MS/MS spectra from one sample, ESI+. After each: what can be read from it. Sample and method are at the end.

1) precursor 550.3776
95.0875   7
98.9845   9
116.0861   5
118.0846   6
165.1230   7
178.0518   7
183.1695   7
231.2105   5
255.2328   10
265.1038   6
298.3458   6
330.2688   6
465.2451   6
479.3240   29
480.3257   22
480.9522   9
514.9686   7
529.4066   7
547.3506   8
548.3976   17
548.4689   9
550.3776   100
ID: Fragments with one fitting formula: 165.1230 C6H17N2O3+. RT = 9.6 min

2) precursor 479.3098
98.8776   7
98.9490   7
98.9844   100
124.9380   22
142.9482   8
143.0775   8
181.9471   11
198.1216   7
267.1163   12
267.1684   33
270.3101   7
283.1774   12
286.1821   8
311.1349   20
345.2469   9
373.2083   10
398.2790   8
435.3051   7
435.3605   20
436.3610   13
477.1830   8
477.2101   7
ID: Best ion formula, uncertain: C24H48O7P+. A better scan would help confirm this. RT = 9.6 min

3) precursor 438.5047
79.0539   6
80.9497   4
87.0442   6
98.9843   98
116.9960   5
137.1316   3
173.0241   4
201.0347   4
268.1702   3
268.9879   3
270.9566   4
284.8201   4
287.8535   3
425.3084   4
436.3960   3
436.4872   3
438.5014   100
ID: Likely inorganic or metal-containing ion. Confidence 0.80. RT = 9.8 min

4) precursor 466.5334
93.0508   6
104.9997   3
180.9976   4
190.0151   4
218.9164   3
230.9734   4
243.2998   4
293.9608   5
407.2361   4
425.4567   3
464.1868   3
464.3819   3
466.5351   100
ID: Best ion formula, uncertain: C32H68N+. A better scan would help confirm this. RT = 9.9 min

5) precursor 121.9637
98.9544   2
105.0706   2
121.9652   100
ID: Likely inorganic or metal-containing ion. A better scan would help confirm this. Confidence 0.75. RT = 10.1 min

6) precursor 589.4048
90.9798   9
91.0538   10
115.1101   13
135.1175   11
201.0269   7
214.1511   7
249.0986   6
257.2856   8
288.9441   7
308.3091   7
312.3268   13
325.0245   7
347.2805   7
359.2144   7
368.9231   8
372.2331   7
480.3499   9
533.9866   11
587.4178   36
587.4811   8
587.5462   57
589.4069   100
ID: Fragments with one fitting formula: 135.1175 C10H15+, 91.0538 C7H7+. Possible markers: 91.0538 (benzyl or tropylium). RT = 10.4 min

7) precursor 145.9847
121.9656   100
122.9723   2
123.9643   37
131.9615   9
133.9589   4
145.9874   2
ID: Likely inorganic or metal-containing ion. Confidence 0.80. RT = 10.4 min

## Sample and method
Organism or sample type: Homo sapiens
MS platform: maXis
Study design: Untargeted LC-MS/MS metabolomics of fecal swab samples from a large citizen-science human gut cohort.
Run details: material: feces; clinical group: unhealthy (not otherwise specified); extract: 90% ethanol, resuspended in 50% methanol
Data set: AmericanGut3K dataset
Tags: Fecal
